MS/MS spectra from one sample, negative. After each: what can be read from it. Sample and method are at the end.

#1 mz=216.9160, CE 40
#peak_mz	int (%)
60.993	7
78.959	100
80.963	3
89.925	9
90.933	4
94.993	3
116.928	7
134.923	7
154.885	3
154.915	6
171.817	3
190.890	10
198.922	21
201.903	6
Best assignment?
Likely inorganic or metal-containing ion. The spectrum may be mixed. RT = 16.8 min

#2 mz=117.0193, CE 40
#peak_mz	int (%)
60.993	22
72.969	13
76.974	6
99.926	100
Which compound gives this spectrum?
Best ion formula, uncertain: C4H5O4-. The spectrum may be mixed. RT = 16.8 min

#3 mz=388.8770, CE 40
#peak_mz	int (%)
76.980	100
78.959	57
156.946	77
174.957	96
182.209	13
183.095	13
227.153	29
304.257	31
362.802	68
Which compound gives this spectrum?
Likely inorganic or metal-containing ion. The spectrum may be mixed. RT = 16.8 min

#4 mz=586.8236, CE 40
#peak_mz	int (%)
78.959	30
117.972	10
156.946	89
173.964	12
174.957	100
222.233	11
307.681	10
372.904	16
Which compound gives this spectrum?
Likely inorganic or metal-containing ion. RT = 17.0 min

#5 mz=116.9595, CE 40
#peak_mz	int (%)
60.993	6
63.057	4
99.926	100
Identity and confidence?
Likely inorganic or metal-containing ion. A better scan would help confirm this. The spectrum may be mixed. RT = 16.9 min

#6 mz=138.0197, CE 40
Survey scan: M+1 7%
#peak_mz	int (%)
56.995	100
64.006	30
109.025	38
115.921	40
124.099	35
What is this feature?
Likely formula C6H5NO3 ([M-H]-, ion C6H4NO3-). Much of the strong signal is not assigned to this ion. RT = 16.9 min

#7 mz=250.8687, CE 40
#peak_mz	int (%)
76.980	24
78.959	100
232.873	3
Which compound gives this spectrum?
Likely inorganic or metal-containing ion. RT = 16.8 min

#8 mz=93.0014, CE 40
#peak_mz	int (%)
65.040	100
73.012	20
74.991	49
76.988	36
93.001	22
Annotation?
Best ion formula, uncertain: C2H5O2S-. This ion alone may not settle the call. The spectrum may be mixed. RT = 16.9 min

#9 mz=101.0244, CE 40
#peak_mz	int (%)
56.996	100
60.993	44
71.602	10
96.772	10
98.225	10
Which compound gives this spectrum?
Ion formula C4H5O3-; adduct and structure open. A better scan would help confirm this. The spectrum may be mixed. RT = 16.8 min

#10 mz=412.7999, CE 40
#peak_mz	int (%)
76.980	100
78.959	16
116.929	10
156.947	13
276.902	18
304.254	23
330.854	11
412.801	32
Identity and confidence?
Likely inorganic or metal-containing ion. RT = 16.9 min

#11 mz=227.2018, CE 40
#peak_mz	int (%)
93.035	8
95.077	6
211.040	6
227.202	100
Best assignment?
Likely formula C14H28O2 ([M-H]-, ion C14H27O2-). RT = 16.9 min

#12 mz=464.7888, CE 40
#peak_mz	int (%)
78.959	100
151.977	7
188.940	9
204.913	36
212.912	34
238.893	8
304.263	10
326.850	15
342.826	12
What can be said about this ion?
Likely inorganic or metal-containing ion. The spectrum may be mixed. RT = 16.9 min

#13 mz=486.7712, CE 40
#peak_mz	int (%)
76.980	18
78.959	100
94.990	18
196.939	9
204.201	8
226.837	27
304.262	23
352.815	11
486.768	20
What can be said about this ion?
Likely inorganic or metal-containing ion. RT = 16.9 min

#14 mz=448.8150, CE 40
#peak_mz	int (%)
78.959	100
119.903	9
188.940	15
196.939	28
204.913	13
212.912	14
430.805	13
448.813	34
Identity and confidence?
Likely inorganic or metal-containing ion. RT = 16.8 min

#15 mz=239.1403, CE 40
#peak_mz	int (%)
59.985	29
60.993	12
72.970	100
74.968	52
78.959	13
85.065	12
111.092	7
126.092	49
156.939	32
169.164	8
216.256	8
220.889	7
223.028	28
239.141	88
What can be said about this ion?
Best ion formula, uncertain: C12H19N2O3-. A better scan would help confirm this. The spectrum may be mixed. RT = 16.8 min

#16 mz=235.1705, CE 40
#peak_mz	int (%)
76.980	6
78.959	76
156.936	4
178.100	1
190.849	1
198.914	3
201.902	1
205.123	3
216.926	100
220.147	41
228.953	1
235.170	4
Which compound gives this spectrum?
Ion formula C15H23O2-; adduct and structure open. Much of the strong signal is not assigned to this ion. The spectrum may be mixed. RT = 17.0 min

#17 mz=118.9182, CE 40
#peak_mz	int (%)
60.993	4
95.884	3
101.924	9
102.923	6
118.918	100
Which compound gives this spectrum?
Likely inorganic or metal-containing ion. The spectrum may be mixed. RT = 16.9 min

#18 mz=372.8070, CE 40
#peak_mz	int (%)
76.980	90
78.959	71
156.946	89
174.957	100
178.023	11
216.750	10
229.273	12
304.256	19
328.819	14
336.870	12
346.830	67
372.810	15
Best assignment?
Likely inorganic or metal-containing ion. The spectrum may be mixed. RT = 16.9 min

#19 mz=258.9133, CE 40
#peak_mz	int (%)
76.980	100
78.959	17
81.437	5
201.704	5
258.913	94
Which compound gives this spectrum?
Likely inorganic or metal-containing ion. A better scan would help confirm this. RT = 17.0 min

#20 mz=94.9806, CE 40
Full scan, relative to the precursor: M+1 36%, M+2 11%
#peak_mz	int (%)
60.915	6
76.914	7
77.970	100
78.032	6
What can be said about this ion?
Likely inorganic or metal-containing ion. RT = 16.8 min

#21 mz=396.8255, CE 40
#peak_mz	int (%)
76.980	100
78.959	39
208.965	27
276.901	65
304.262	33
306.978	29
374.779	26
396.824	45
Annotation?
Likely inorganic or metal-containing ion. RT = 16.9 min

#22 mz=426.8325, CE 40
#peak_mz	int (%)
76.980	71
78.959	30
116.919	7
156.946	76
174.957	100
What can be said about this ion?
Likely inorganic or metal-containing ion. RT = 16.8 min

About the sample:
Mass spectrometer: Thermo Q Exactive HF-X Orbitrap
Run details: method: negative ion data-dependent MS/MS; run type: pooled QC; material: Blood (serum); chromatography: HILIC; SeQuant ZIC- pHILIC (150 x 2.1mm,5um)
Title: Aromatic Microbial Metabolite Hippuric Acid Potentiates Pro-Inflammatory Responses in Macrophages through TLR-MyD88 Signaling and Lipid Remodeling - Non-targeted metabolomics of C57BL/6 mice infected with Escherichia coli
